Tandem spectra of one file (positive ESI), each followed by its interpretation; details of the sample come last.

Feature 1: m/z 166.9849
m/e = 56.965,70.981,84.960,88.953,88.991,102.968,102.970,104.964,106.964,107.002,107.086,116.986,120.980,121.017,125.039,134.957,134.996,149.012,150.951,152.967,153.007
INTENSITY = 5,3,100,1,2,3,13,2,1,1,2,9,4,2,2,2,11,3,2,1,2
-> Reads as inorganic or metal-containing ion. (p = 0.80). Retention time: 1524 s.

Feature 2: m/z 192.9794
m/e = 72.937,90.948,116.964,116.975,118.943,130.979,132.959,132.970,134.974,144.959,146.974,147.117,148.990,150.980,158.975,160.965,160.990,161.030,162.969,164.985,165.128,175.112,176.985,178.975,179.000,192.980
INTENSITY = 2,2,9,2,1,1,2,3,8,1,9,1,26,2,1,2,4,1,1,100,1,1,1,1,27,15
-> Probably not a sample metabolite as such: iron adduct ion, FeC4H9O5+. (p = 0.92). Retention time: 1524 s.

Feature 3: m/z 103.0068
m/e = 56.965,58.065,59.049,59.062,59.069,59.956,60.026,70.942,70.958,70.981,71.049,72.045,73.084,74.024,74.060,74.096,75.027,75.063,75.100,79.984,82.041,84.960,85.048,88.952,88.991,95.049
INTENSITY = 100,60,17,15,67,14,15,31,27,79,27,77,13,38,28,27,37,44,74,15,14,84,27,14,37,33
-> Probably not a sample metabolite as such: calcium adduct ion, CaC2H7O2+. A better scan would help confirm this. (p = 0.85). Retention time: 1525 s.

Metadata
MS platform: Q Exactive HF
Extract: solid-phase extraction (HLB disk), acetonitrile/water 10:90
Setting: river, Luxembourg monitoring
Method: LC-HRMS Q Exactive HF, positive mode
Material: river surface water
Dataset: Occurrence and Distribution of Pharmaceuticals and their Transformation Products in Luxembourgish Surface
